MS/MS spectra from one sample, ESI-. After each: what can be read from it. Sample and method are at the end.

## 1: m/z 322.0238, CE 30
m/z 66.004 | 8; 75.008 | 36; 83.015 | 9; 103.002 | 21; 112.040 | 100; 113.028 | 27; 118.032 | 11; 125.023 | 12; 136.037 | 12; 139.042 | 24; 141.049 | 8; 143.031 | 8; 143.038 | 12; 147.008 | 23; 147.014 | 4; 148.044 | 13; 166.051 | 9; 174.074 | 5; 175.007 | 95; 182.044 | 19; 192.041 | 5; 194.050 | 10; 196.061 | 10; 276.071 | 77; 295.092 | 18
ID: Fragments with one fitting formula: 83.015 C4H3O2-, 75.008 C2H3O3-. The spectrum may be mixed. Retention time: 1.5 min.

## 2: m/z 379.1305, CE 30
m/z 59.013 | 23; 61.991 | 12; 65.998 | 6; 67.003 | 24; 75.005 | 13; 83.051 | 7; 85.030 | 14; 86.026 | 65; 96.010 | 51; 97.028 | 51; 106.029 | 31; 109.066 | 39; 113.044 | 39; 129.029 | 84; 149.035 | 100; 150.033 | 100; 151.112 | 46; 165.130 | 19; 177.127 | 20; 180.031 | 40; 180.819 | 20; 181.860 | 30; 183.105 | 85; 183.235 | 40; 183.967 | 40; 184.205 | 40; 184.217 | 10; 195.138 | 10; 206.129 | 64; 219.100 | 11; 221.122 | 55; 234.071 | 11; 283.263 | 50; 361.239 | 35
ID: Fragments with one fitting formula: 96.010 C4H2NO2-, 85.030 C4H5O2-, 59.013 C2H3O2-. Retention time: 1.5 min.

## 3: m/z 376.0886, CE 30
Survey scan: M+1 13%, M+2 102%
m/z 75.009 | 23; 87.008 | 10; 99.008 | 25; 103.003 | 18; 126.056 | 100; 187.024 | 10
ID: Tentative formulas, best first: C14H18NO11- 0.63; C15H22NO6S2- 0.14. Top candidate: [M-H]- of C14H19NO11. Assuming C14H18NO11-: fragments: 187.024 C7H7O6-, 126.056 C6H8NO2-, 103.003 C3H3O4-, 99.008 C4H3O3-, 87.008 C3H3O3-, 75.009 C2H3O3-. Retention time: 1.6 min.

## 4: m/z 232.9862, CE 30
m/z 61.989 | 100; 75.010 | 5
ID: Tentative composition C6H5N2O6S-. The spectrum may be mixed. Retention time: 1.6 min.
Peaks: m/z 75.010 C2H3O3- (loss of C4H2N2O3S)

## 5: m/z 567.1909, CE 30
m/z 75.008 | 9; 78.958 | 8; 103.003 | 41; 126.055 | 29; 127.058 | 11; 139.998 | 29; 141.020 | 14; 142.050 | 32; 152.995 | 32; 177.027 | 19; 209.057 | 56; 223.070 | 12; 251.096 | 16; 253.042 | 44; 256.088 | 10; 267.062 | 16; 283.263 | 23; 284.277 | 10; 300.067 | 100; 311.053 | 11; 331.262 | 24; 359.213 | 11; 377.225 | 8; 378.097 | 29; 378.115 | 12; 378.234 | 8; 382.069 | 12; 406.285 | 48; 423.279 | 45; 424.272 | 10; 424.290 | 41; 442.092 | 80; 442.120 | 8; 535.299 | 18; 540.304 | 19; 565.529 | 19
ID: Fragments with one fitting formula: 103.003 C3H3O4-, 75.008 C2H3O3-. Retention time: 1.6 min.

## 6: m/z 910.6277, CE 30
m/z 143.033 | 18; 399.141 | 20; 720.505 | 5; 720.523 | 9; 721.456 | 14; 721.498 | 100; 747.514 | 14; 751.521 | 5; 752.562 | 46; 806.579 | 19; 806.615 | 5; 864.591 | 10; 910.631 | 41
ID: Tentatively the lipid HexCer 40:2;O3 (C46H87NO9, [M+CF3COO]-). This ion alone may not settle the call. Retention time: 1.6 min.

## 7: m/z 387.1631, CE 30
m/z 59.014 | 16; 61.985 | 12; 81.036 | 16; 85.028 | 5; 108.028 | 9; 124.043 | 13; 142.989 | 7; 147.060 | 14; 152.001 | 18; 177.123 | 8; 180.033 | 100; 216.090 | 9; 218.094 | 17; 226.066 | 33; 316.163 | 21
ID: Fragments with one fitting formula: 81.036 C5H5O-, 59.014 C2H3O2-. Retention time: 1.6 min.

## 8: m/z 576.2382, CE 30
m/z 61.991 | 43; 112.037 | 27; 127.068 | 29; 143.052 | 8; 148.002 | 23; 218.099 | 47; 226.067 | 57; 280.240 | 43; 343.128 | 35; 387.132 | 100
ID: Not annotated. The spectrum may be mixed. Retention time: 1.7 min.

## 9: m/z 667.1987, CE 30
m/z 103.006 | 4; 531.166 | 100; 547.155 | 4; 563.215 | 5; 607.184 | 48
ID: Tentative composition C34H35O14-. Retention time: 1.7 min.
Ranked candidates for C34H36O14 [M-H]-: COC(=O)c1c(O)c2c(c(-c3c4c(c(O)c5c(OC)cc(OC)cc35)COC(C)C4O)c1C=C(OC)C(=O)O)C(OC(C)=O)C(C)OC2 (0.13) | Dongtinganthracene A, COC(=O)c1c(O)c2c(c(-c3c4c(c(O)c5c(OC)cc(OC)cc35)COC(C)C4OC(C)=O)c1C=C(OC)C(=O)O)C(O)C(C)OC2 (0.04) | none of these (0.83)
Peaks: m/z 547.155 C30H27O10- (loss of C4H8O4) | m/z 607.184 C32H31O12- (loss of C2H4O2)

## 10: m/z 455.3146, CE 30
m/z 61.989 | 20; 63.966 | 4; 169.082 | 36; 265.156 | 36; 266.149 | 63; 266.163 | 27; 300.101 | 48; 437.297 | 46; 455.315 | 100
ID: Tentative composition C29H43O4-. This scan alone may not settle the call. Some main peaks are unassigned, so the spectrum may be mixed. The spectrum may be mixed. Retention time: 1.7 min.

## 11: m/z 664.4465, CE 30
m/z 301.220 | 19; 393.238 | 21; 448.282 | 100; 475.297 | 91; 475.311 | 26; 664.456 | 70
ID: Tentative formulas, best first: C34H68NO7P2- 0.62. Assuming C34H68NO7P2-: fragment formulas: 475.311 C25H49O4P2-, 475.297 C21H49O7P2-. The spectrum may be mixed. Retention time: 1.7 min.

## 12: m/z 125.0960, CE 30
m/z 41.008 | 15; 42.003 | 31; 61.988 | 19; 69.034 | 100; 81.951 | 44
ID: The ion is C8H13O-. This scan alone may not settle the call. Some main peaks are unassigned, so the spectrum may be mixed. The spectrum may be mixed. Retention time: 1.7 min.

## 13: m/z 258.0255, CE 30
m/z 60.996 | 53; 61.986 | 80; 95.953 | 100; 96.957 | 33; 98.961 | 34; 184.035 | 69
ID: Reads as inorganic or metal-containing ion. The spectrum may be mixed. Retention time: 1.7 min.

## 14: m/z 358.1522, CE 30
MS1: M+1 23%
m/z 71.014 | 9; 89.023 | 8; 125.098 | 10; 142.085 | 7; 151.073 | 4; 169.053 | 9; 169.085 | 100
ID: Reads as metal adduct ion. Retention time: 1.7 min.

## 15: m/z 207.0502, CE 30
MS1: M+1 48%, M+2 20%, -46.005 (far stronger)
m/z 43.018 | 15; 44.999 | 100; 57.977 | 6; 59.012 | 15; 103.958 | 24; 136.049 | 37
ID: Neutral losses: C6H10O5 to 44.999. Fragments with one fitting formula: 43.018 C2H3O-. Retention time: 1.7 min.

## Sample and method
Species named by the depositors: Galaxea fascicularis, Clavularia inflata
Mass spectrometer: ABI Sciex 6600 TripleTOF
Time: 72 h
Material: whole coral holobiont
Method: HILIC, negative mode
Treatment: control (27 °C)
Sample: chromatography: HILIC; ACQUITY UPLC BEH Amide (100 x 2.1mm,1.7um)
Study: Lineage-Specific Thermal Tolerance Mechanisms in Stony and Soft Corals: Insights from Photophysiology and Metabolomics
